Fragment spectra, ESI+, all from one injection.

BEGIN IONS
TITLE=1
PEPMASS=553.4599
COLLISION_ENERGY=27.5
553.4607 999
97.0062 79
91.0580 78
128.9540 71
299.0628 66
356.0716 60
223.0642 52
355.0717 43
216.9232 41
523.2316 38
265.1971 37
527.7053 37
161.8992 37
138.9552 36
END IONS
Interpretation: Composition C35H62NaO3+; not identified further. Another ion of the same compound would help confirm this. Retention 20.5 min.

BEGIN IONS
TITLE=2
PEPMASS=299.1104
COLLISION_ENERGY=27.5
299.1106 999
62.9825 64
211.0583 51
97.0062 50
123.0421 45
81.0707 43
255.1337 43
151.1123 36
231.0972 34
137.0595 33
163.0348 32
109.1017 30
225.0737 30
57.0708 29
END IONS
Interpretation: Best ion formula, uncertain: C12H20NaO7+. This scan alone may not settle the call. Retention 20.5 min.

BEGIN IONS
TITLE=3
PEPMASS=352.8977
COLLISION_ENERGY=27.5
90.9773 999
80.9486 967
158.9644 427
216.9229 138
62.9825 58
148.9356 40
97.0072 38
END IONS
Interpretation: Reads as inorganic or metal-containing ion. Retention 20.5 min.

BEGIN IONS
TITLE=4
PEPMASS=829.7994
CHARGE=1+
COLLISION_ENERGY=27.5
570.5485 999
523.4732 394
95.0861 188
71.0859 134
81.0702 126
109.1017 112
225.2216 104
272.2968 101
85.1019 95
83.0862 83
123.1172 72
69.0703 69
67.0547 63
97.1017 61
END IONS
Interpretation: Fragments with one fitting formula: 123.1172 C9H15+, 109.1017 C8H13+, 97.1017 C7H13+, 95.0861 C7H11+, 85.1019 C6H13+, 81.0702 C6H9+, 71.0859 C5H11+, 69.0703 C5H9+, 67.0547 C5H7+. No confident formula. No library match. Retention 20.6 min.

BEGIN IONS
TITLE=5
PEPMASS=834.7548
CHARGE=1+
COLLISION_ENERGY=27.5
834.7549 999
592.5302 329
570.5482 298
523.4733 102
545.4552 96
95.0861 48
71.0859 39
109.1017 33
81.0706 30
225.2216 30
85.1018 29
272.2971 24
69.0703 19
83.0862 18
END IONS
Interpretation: Best ion formula, uncertain: C52H100NO6+. Retention 20.6 min.
Peaks:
- 69.0703 = C5H9+
- 71.0859 = C5H11+
- 81.0706 = C6H9+
- 83.0862 = C6H11+
- 85.1018 = C6H13+
- 95.0861 = C7H11+
- 109.1017 = C8H13+
- 225.2216 = C15H29O+
- 523.4733 = C33H63O4+
- 570.5482 = C35H72NO4+
- 592.5302 = C37H70NO4+
- 834.7549 = C52H100NO6+ (precursor)

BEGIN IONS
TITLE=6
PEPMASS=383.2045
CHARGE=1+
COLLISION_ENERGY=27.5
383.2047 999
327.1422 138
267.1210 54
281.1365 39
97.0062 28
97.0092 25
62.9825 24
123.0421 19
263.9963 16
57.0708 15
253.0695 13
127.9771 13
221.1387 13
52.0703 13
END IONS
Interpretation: Tentatively Tributyl citrate, CCCCOC(=O)CC(O)(CC(=O)OCCCC)C(=O)OCCCC (C18H32O7, [M+Na]+). Class: Carboxylic acids and derivatives. Retention 20.6 min.
Peaks:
- 57.0708 = C4H9+
- 123.0421 = C5H8NaO2+
- 221.1387 = C10H21O5+ (C8H11NaO2 lost)
- 253.0695 = C10H14NaO6+ (C8H18O lost)
- 267.1210 = C12H20NaO5+ (C6H12O2 lost)
- 281.1365 = C13H22NaO5+ (C5H10O2 lost)
- 327.1422 = C14H24NaO7+ (C4H8 lost)
- 383.2047 = C18H32NaO7+ (precursor)
Structure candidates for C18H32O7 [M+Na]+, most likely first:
- Tributyl citrate, CCCCOC(=O)CC(O)(CC(=O)OCCCC)C(=O)OCCCC (61%)
- tris(2-methylpropyl) 2-hydroxypropane-1,2,3-tricarboxylate, CC(C)COC(=O)CC(O)(CC(=O)OCC(C)C)C(=O)OCC(C)C (7%)
- other (32%)

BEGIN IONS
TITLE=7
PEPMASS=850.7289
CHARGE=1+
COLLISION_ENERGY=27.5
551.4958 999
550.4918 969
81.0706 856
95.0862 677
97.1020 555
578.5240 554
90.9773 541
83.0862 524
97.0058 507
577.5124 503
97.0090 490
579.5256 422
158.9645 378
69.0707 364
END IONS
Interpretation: Fragments with one fitting formula: 95.0862 C7H11+. No confident formula. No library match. Retention 20.6 min.

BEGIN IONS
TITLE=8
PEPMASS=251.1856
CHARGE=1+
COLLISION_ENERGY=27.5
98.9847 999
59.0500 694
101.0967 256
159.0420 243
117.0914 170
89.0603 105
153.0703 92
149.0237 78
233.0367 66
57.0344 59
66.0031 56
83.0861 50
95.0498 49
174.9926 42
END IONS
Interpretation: C12H27O5+; most likely C12H26O5 as [M+H]+. No structure assigned. The spectrum may be mixed. Retention 20.6 min.

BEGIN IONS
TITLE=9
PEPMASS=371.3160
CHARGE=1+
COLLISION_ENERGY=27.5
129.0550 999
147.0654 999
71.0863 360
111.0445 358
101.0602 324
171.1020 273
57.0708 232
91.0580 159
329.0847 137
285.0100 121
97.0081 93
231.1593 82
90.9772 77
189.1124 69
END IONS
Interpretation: Tentatively Di(2-ethylhexyl) adipate, CCCCC(CC)COC(=O)CCCCC(=O)OCC(CC)CCCC (C22H42O4, [M+H]+). Class: Fatty Acyls. Retention 20.6 min.
Peaks:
- 57.0708 = C4H9+
- 71.0863 = C5H11+
- 101.0602 = C5H9O2+
- 111.0445 = C6H7O2+
- 129.0550 = C6H9O3+
- 147.0654 = C6H11O4+
- 171.1020 = C9H15O3+
- 189.1124 = C9H17O4+ (C13H26 lost)
- 231.1593 = C12H23O4+ (C10H20 lost)
Structure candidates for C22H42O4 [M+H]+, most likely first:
- Di(2-ethylhexyl) adipate, CCCCC(CC)COC(=O)CCCCC(=O)OCC(CC)CCCC (67%)
- Dioctyl adipate, CCCCCCCCOC(=O)CCCCC(=O)OCCCCCCCC (8%)
- other (25%)

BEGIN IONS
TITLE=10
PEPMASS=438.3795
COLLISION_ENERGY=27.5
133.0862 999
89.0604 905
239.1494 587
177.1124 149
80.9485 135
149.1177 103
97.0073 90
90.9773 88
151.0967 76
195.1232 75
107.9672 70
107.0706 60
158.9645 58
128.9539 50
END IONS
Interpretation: C23H52NO6+; most likely C23H48O6 as [M+NH4]+. No structure assigned. Class: Organooxygen compounds. Retention 20.6 min.
Peaks:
- 107.0706 = C4H11O3+
- 149.1177 = C7H17O3+
- 151.0967 = C6H15O4+
- 195.1232 = C8H19O5+
- 239.1494 = C10H23O6+ (C13H29N lost)
Structure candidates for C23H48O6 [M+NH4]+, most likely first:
- 2-[2-[2-[2-(2-tridecoxyethoxy)ethoxy]ethoxy]ethoxy]ethanol, CCCCCCCCCCCCCOCCOCCOCCOCCOCCO (13%)
- CCCCCCCCCCCC(C)OCCOCCOCCOCCOCCO (in silico) (8%)
- CCCCCCCC(CCCCC)OCCOCCOCCOCCOCCO (3%)
- other (76%)

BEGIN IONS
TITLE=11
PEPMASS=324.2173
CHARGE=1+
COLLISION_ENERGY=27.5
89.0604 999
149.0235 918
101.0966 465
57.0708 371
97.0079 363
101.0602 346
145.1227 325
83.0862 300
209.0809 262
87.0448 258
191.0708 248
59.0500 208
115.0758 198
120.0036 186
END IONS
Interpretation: Tentatively Dipentyl phthalate, CCCCCOC(=O)c1ccccc1C(=O)OCCCCC or a related isomer (C18H26O4, [M+NH4]+). Retention 20.6 min.
Peaks:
- 57.0708 = C4H9+
- 59.0500 = C3H7O+
- 83.0862 = C6H11+
- 87.0448 = C4H7O2+
- 101.0602 = C5H9O2+
- 101.0966 = C6H13O+
- 115.0758 = C6H11O2+
- 145.1227 = C8H17O2+ (C10H13NO2 lost)
- 149.0235 = C8H5O3+ (C10H25NO lost)
- 209.0809 = C11H13O4+ (C7H17N lost)

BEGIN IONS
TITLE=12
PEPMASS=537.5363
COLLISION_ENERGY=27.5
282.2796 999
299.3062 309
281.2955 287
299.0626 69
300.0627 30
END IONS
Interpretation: Likely N-[2-(hexadecanoylamino)ethyl]hexadecanamide, CCCCCCCCCCCCCCCC(=O)NCCNC(=O)CCCCCCCCCCCCCCC or a close isomer (C34H68N2O2, [M+H]+). Class: Fatty Acyls. Retention 20.6 min.
Peaks:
- 281.2955 = C18H37N2+
- 282.2796 = C18H36NO+
- 299.3062 = C18H39N2O+
Structure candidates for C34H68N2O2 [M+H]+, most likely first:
- N-[2-(hexadecanoylamino)ethyl]hexadecanamide, CCCCCCCCCCCCCCCC(=O)NCCNC(=O)CCCCCCCCCCCCCCC (73%)
- 2-hexyl-N-[2-(2-hexyldecanoylamino)ethyl]decanamide, CCCCCCCCC(CCCCCC)C(=O)NCCNC(=O)C(CCCCCC)CCCCCCCC (4%)
- other (23%)

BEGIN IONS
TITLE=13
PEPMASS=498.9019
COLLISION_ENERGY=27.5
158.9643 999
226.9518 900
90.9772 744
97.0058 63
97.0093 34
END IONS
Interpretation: Probably not a sample metabolite as such: salt cluster ion, C7H3O10F6Na6+. Retention 20.6 min.

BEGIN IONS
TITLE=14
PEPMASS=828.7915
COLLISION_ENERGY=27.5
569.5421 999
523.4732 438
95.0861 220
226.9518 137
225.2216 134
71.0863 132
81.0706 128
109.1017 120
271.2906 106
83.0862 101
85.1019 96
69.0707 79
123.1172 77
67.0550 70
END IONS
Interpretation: Fragments with one fitting formula: 123.1172 C9H15+, 109.1017 C8H13+, 95.0861 C7H11+, 85.1019 C6H13+, 83.0862 C6H11+. No confident formula. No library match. Retention 20.6 min.

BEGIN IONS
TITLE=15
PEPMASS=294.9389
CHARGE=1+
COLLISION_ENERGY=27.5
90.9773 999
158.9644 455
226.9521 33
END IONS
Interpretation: Reads as inorganic or metal-containing ion. Retention 20.6 min.

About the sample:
Source: Homo sapiens
Instrument: Thermo Q Exactive Orbitrap
Study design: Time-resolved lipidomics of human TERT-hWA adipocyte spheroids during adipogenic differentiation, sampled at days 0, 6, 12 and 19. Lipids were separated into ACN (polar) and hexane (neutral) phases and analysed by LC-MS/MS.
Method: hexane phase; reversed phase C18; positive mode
Extract: hexane phase
Material: Adipocyte spheroids
Time: day 0
Strain: TERT-hWA
Treatment: adipogenic differentiation cocktail
Study: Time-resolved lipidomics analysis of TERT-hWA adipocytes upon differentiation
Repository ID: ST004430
